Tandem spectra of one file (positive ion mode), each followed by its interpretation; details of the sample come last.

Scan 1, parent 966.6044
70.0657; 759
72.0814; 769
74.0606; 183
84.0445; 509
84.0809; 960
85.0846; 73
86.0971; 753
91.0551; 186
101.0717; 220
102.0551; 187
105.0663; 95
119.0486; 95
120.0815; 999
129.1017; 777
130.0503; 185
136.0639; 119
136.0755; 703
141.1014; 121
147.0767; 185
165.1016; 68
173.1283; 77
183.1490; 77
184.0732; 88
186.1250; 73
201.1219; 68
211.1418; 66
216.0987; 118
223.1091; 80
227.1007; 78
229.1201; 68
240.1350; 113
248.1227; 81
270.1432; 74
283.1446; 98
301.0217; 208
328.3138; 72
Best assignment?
Fragments with one fitting formula: 147.0767 C5H11N2O3+, 130.0503 C5H8NO3+, 105.0663 C3H9N2O2+, 102.0551 C4H8NO2+, 101.0717 C4H9N2O+, 91.0551 C7H7+, 86.0971 C5H12N+, 84.0809 C5H10N+, 84.0445 C4H6NO+, 74.0606 C3H8NO+, 72.0814 C4H10N+, 70.0657 C4H8N+.

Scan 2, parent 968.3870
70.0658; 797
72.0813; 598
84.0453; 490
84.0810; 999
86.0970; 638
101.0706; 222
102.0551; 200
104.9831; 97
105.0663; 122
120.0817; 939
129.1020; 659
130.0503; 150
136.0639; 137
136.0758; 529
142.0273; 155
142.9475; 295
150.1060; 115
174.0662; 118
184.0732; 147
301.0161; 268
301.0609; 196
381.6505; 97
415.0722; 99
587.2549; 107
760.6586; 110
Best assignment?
Fragments with one fitting formula: 136.0758 C8H10NO+, 130.0503 C5H8NO3+, 105.0663 C3H9N2O2+, 102.0551 C4H8NO2+, 101.0706 C4H9N2O+, 86.0970 C5H12N+, 84.0810 C5H10N+, 72.0813 C4H10N+, 70.0658 C4H8N+.

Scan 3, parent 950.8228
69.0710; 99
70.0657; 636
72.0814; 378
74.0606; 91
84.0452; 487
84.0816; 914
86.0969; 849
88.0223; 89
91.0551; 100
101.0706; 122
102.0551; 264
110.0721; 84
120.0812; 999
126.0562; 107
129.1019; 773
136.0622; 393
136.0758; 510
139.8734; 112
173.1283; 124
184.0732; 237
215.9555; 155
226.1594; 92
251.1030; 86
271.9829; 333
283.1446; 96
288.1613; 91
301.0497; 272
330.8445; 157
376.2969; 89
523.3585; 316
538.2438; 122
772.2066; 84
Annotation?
Fragments with one fitting formula: 136.0758 C8H10NO+, 102.0551 C4H8NO2+, 101.0706 C4H9N2O+, 91.0551 C7H7+, 86.0969 C5H12N+, 84.0816 C5H10N+, 84.0452 C4H6NO+, 74.0606 C3H8NO+, 72.0814 C4H10N+, 70.0657 C4H8N+.

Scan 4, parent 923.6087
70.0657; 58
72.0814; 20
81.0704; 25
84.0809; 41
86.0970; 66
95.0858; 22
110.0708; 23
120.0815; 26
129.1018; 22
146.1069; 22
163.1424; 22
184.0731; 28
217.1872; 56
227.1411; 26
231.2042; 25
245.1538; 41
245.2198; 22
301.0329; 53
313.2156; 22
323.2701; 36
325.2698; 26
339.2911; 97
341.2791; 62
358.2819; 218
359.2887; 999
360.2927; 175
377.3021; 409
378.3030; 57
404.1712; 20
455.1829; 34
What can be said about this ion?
Fragments with one fitting formula: 86.0970 C5H12N+, 70.0657 C4H8N+.

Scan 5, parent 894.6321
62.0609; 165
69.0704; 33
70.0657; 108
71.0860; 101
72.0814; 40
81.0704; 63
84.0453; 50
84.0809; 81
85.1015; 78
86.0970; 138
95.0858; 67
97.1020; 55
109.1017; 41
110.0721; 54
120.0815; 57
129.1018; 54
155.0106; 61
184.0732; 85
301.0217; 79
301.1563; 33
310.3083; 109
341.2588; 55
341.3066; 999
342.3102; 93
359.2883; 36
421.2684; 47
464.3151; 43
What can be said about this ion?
Fragments with one fitting formula: 97.1020 C7H13+, 95.0858 C7H11+, 86.0970 C5H12N+, 85.1015 C6H13+, 84.0809 C5H10N+, 81.0704 C6H9+, 71.0860 C5H11+, 70.0657 C4H8N+.

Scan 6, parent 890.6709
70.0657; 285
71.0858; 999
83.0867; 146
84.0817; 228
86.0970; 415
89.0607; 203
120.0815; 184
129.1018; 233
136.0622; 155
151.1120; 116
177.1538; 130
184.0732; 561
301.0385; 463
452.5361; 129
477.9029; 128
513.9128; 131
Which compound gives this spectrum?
Fragments with one fitting formula: 151.1120 C10H15O+, 86.0970 C5H12N+, 71.0858 C5H11+, 70.0657 C4H8N+.

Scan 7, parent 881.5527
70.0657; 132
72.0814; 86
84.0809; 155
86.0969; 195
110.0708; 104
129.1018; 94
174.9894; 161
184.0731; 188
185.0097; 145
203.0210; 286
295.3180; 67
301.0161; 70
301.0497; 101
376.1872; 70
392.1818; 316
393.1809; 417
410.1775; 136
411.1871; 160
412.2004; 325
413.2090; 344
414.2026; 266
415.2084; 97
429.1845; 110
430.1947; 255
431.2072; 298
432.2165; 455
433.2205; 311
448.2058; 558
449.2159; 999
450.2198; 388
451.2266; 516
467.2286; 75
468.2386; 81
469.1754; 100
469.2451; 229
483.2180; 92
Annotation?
Fragments with one fitting formula: 110.0708 C5H8N3+, 86.0969 C5H12N+, 84.0809 C5H10N+, 72.0814 C4H10N+, 70.0657 C4H8N+.

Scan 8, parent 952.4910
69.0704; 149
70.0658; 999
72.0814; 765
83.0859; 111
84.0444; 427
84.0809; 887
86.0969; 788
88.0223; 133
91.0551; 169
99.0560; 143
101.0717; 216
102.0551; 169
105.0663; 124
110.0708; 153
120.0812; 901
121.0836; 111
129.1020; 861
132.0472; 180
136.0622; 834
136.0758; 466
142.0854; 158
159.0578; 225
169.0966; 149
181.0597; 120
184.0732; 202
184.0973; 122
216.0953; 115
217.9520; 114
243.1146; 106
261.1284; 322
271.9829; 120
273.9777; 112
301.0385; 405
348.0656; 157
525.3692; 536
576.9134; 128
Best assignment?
Fragments with one fitting formula: 136.0758 C8H10NO+, 110.0708 C5H8N3+, 105.0663 C3H9N2O2+, 102.0551 C4H8NO2+, 101.0717 C4H9N2O+, 99.0560 C4H7N2O+, 91.0551 C7H7+, 86.0969 C5H12N+, 84.0809 C5H10N+, 84.0444 C4H6NO+, 83.0859 C6H11+, 72.0814 C4H10N+, 70.0658 C4H8N+, 69.0704 C5H9+.

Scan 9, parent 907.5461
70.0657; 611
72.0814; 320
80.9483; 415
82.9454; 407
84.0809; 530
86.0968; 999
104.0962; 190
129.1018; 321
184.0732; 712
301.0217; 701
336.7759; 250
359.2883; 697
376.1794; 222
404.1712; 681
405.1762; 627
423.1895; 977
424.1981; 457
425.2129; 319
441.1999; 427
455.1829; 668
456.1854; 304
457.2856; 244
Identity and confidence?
Fragments with one fitting formula: 86.0968 C5H12N+, 84.0809 C5H10N+, 72.0814 C4H10N+, 70.0657 C4H8N+.

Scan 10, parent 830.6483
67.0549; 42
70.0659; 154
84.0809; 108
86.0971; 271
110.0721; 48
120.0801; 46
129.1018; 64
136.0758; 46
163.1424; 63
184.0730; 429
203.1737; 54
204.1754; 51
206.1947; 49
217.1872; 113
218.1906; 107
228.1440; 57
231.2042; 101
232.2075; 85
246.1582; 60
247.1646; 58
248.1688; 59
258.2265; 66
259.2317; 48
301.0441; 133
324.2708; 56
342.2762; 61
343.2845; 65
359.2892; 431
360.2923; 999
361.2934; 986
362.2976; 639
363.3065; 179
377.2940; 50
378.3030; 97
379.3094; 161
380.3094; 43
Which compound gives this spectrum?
Fragments with one fitting formula: 86.0971 C5H12N+, 84.0809 C5H10N+, 70.0659 C4H8N+.

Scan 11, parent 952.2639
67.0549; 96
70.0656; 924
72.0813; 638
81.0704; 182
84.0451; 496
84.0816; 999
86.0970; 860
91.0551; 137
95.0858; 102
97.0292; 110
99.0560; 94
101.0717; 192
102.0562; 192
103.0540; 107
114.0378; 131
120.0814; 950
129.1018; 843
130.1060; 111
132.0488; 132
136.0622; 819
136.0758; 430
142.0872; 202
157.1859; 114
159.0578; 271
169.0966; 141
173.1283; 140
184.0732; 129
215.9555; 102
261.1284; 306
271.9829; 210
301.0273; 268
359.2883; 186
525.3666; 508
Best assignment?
Fragments with one fitting formula: 136.0758 C8H10NO+, 103.0540 C8H7+, 101.0717 C4H9N2O+, 99.0560 C4H7N2O+, 97.0292 C5H5O2+, 95.0858 C7H11+, 91.0551 C7H7+, 86.0970 C5H12N+, 84.0816 C5H10N+, 84.0451 C4H6NO+, 81.0704 C6H9+, 72.0813 C4H10N+, 70.0656 C4H8N+, 67.0549 C5H7+.

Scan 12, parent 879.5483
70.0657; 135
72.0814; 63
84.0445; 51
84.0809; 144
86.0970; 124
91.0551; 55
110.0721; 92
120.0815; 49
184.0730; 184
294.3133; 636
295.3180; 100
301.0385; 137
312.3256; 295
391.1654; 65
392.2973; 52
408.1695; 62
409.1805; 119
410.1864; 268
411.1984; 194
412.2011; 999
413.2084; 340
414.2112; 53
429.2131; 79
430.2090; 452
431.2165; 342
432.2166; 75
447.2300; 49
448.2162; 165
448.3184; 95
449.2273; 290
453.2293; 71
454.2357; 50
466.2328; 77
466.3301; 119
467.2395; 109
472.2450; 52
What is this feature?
Fragments with one fitting formula: 91.0551 C7H7+, 86.0970 C5H12N+, 84.0809 C5H10N+, 84.0445 C4H6NO+, 72.0814 C4H10N+, 70.0657 C4H8N+.

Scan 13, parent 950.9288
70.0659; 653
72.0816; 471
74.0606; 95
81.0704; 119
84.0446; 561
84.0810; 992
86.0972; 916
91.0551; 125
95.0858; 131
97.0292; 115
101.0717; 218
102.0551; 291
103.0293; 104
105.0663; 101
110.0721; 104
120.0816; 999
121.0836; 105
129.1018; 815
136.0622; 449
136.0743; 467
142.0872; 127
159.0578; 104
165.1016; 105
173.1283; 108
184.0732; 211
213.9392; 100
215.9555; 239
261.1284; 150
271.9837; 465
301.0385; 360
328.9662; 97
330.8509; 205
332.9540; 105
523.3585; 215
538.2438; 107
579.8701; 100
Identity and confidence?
Fragments with one fitting formula: 105.0663 C3H9N2O2+, 102.0551 C4H8NO2+, 101.0717 C4H9N2O+, 97.0292 C5H5O2+, 95.0858 C7H11+, 91.0551 C7H7+, 86.0972 C5H12N+, 84.0810 C5H10N+, 84.0446 C4H6NO+, 81.0704 C6H9+, 74.0606 C3H8NO+, 72.0816 C4H10N+, 70.0659 C4H8N+.

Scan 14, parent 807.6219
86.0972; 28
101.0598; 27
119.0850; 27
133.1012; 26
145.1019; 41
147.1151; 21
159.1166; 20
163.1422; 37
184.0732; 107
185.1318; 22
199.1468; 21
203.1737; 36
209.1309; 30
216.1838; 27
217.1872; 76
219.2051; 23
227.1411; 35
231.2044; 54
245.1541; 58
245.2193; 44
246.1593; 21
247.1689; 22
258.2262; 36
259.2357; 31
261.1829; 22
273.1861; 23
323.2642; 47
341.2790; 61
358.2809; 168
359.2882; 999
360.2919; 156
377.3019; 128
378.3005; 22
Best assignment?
Best ion formula, uncertain: C43H88N2O9P+. Another ion of the same compound would help confirm this.
Assigned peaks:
- 377.3019 C19H41N2O5+
- 341.2790 C19H37N2O3+
- 245.1541 C16H21O2+
- 184.0732 C5H15NO4P+
- 145.1019 C11H13+

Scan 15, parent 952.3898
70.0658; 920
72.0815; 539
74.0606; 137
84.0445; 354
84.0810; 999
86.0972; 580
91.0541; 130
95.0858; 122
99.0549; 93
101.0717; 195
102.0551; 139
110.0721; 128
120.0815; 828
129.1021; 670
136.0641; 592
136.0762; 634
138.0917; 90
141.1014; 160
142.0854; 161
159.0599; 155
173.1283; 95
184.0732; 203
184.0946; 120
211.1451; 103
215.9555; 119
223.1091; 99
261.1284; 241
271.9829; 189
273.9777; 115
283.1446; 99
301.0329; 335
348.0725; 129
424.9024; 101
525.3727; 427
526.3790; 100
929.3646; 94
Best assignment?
Fragments with one fitting formula: 138.0917 C8H12NO+, 136.0762 C8H10NO+, 102.0551 C4H8NO2+, 101.0717 C4H9N2O+, 99.0549 C4H7N2O+, 95.0858 C7H11+, 91.0541 C7H7+, 86.0972 C5H12N+, 84.0810 C5H10N+, 84.0445 C4H6NO+, 74.0606 C3H8NO+, 72.0815 C4H10N+, 70.0658 C4H8N+.

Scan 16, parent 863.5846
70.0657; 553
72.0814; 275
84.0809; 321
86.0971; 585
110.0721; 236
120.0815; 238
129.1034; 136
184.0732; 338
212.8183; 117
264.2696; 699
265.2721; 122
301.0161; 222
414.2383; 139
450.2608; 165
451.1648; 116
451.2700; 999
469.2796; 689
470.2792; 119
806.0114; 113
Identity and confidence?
Fragments with one fitting formula: 86.0971 C5H12N+, 84.0809 C5H10N+, 72.0814 C4H10N+, 70.0657 C4H8N+.

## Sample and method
Organism listed for the study: Rattus norvegicus
MS platform: Thermo Q Exactive HF-X Orbitrap
Method: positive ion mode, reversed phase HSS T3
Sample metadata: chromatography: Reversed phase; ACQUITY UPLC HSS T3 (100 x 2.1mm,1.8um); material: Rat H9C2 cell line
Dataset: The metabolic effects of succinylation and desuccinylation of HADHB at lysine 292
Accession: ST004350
